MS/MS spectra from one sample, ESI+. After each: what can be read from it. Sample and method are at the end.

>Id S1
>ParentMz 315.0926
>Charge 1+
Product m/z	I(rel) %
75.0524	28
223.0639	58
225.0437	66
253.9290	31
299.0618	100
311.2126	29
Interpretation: Reads as siloxane background ion. Retention 1.5 min.

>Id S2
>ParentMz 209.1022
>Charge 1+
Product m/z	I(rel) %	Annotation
149.0448	10	C5H9O5+
167.0553	100	C5H11O6+
169.0347	5
209.1022	9	precursor
Interpretation: Ion formula probably C8H17O6+. Retention 1.5 min.
Ranked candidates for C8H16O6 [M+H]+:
- propan-2-yl (2S,3R,4R)-2,3,4,5-tetrahydroxypentanoate, CC(C)OC(=O)C(O)C(O)C(O)CO: 19%
- not listed: 81%

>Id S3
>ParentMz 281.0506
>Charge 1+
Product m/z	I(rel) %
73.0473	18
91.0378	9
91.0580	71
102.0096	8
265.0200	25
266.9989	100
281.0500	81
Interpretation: Reads as siloxane background ion. Retention 1.5 min.

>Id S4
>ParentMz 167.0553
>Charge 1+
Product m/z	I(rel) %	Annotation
75.0273	1
91.0578	1
121.0166	3
139.0266	1
144.0321	4
149.0238	1
149.0449	13	C5H9O5+
151.0242	3	C4H7O6+
162.0431	2
167.0554	100	precursor
Interpretation: Tentatively Xylonic acid, O=C(O)C(O)C(O)C(O)CO (C5H10O6, [M+H]+). Retention 1.5 min.
Ranked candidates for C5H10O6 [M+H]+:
- Xylonic acid, O=C(O)C(O)C(O)C(O)CO: 70%
- not listed: 30%

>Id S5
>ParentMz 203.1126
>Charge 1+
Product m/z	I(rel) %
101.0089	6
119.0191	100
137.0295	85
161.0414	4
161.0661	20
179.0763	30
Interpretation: Probably not a sample metabolite as such: magnesium adduct ion, MgC8H19O4+. Retention 1.5 min.

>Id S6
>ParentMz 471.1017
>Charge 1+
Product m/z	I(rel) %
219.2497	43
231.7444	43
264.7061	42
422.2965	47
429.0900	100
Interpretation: Reads as siloxane background ion. A better scan would help confirm this. Retention 1.5 min.

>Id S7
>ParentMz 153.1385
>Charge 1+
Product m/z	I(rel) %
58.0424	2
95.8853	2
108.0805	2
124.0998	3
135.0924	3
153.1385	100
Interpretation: Ion formula probably C9H17N2+. The spectrum may be mixed. Retention 1.5 min.

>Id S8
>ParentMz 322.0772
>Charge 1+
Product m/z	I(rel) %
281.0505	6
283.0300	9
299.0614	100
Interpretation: Reads as siloxane background ion. Retention 1.5 min.

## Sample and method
Sample origin: Homo sapiens
MS platform: Thermo Scientific Q Exactive Orbitrap
Time: run-in end (before transplantation)
Treatment: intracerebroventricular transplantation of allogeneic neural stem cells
Material: cerebrospinal fluid
Method: lipidomics positive mode
Clinical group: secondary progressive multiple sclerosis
Sample: time group: REND
Data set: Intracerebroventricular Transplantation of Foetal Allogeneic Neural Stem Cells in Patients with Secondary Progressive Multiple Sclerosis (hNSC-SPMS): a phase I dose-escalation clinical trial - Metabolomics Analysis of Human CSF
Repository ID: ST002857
